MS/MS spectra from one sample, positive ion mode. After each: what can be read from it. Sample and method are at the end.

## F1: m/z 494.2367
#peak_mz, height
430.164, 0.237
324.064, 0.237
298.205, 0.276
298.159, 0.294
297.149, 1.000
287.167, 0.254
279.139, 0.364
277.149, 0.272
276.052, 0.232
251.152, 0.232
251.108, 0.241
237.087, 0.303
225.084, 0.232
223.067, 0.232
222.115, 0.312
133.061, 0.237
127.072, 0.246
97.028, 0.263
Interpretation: Best ion formula, uncertain: C25H36NO9+. This scan alone may not settle the call. Eluted at 2.9 min.

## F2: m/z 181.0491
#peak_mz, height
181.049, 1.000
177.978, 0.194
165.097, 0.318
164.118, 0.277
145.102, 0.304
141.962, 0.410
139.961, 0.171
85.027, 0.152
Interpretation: Best ion formula, uncertain: C9H9O4+. This scan alone may not settle the call. Some main peaks are unassigned, so the spectrum may be mixed. Eluted at 3.0 min.

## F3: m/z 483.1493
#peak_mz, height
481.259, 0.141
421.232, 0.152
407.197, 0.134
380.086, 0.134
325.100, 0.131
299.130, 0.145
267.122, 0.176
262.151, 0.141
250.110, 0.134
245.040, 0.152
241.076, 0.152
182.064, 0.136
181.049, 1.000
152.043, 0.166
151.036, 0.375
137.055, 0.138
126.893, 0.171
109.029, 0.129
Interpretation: Ion formula C22H27O12+; adduct and structure open. This scan alone may not settle the call. Some main peaks are unassigned, so the spectrum may be mixed. Eluted at 3.0 min.

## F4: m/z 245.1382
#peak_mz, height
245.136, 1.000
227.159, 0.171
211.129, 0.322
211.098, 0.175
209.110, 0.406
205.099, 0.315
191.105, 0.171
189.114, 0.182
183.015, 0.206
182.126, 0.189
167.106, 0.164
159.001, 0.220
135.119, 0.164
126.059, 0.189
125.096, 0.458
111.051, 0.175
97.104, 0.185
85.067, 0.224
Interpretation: Mass differences fit 3 H2O to 191.105. Best ion formula, uncertain: C12H21O5+. Some main peaks are unassigned, so the spectrum may be mixed. Eluted at 3.0 min.

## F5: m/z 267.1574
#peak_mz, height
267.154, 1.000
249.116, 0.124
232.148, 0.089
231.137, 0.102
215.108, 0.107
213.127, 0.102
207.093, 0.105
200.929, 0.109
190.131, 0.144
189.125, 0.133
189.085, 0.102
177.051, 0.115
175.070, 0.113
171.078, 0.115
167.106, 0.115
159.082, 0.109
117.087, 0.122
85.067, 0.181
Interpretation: Mass differences fit 2 H2O to 231.137, 3 H2O to 213.127. No confident formula. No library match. Eluted at 3.0 min.

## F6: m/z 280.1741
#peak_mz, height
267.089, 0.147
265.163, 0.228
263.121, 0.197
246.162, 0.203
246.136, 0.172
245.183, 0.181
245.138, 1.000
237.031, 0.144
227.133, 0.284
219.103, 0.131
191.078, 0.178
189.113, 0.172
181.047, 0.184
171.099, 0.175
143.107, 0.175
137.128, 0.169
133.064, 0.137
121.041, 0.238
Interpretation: Mass differences fit H2O + NH3 to 245.138. Best ion formula, uncertain: C12H26NO6+. This scan alone may not settle the call. Some main peaks are unassigned, so the spectrum may be mixed. Eluted at 3.0 min.

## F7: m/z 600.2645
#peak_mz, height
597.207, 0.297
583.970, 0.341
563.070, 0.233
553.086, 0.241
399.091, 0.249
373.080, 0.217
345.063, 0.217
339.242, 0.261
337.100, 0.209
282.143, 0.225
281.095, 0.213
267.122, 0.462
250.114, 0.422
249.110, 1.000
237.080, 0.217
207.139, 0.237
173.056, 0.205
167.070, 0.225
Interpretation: Best ion formula, uncertain: C28H42NO13+. Class: Lignan glycosides. Eluted at 3.0 min.

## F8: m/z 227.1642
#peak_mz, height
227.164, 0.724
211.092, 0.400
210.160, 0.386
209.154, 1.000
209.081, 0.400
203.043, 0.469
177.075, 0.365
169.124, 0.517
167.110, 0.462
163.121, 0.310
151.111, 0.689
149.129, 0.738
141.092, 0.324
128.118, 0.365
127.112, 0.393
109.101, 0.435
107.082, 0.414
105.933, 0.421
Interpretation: Mass differences fit H2O to 209.154. C13H23O3+; most likely C13H22O3 as [M+H]+. No structure assigned. Some main peaks are unassigned, so the spectrum may be mixed. Eluted at 3.0 min.

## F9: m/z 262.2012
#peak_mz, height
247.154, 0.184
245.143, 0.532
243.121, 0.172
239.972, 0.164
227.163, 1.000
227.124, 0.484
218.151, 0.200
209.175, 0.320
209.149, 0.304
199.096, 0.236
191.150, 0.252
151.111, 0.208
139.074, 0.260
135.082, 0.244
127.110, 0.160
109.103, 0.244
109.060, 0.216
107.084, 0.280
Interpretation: Mass differences fit H2O + NH3 to 227.163. Best ion formula, uncertain: C13H28NO4+. This scan alone may not settle the call. Some main peaks are unassigned, so the spectrum may be mixed. Eluted at 3.0 min.

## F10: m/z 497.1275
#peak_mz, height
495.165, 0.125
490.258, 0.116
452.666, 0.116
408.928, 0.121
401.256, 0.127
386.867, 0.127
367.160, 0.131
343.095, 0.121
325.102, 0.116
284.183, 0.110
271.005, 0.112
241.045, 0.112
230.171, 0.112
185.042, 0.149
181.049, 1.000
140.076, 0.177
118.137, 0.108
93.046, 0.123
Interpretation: Best ion formula, uncertain: C22H25O13+. This scan alone may not settle the call. Some main peaks are unassigned, so the spectrum may be mixed. Eluted at 3.1 min.

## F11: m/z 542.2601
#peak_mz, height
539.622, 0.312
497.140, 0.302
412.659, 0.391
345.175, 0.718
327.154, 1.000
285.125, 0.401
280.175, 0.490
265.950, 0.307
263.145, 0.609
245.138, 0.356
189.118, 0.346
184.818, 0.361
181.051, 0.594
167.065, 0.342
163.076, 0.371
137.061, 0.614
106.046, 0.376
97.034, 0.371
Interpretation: Best ion formula, uncertain: C26H40NO11+. Eluted at 3.1 min.

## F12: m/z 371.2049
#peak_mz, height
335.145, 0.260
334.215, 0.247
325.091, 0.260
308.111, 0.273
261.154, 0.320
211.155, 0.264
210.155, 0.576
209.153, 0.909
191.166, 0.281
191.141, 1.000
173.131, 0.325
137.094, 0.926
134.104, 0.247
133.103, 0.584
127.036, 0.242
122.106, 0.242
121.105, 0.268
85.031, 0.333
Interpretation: Mass differences fit C6H10O5 to 209.153, C6H12O6 to 191.141. Best ion formula, uncertain: C19H31O7+. Some main peaks are unassigned, so the spectrum may be mixed. Eluted at 3.1 min.

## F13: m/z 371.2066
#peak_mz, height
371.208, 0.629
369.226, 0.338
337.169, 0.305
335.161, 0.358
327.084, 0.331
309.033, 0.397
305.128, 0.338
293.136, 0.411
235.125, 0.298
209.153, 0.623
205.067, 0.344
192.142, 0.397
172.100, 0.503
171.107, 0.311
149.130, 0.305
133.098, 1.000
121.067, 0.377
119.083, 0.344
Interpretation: Mass differences fit C6H10O5 to 209.153. Best ion formula, uncertain: C19H31O7+. This scan alone may not settle the call. Some main peaks are unassigned, so the spectrum may be mixed. Eluted at 3.1 min.

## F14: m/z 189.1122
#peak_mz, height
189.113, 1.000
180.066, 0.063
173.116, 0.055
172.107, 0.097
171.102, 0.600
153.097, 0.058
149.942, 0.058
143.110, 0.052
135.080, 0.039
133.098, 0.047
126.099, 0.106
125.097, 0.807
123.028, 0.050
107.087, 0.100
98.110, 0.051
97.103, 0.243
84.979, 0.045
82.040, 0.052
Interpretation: Mass differences fit H2O to 171.102. C9H17O4+; most likely C9H16O4 as [M+H]+. No structure assigned. This scan alone may not settle the call. Eluted at 3.2 min.
Chance of each structure for C9H16O4 [M+H]+: Azelaic acid, O=C(O)CCCCCCCC(=O)O, p=0.36 | none of these, p=0.64

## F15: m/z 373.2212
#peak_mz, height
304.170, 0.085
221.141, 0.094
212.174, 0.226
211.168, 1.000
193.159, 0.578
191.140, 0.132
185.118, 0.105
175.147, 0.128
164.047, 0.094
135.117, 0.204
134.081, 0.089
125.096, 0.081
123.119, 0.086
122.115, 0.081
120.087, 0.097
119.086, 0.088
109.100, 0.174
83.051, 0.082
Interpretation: Mass differences fit C6H10O5 to 211.168, C6H12O6 to 193.159. C19H33O7+; most likely C19H32O7 as [M+H]+. No structure assigned. Class: Fatty Acyls. Eluted at 3.2 min.

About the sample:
Sample origin: Homo sapiens
Mass spectrometer: maXis
Clinical group: healthy
Material: skin swab, Arm
Time: week 9
Method: C18 positive ESI, maXis Q-TOF
Treatment: personal products resumed
Project: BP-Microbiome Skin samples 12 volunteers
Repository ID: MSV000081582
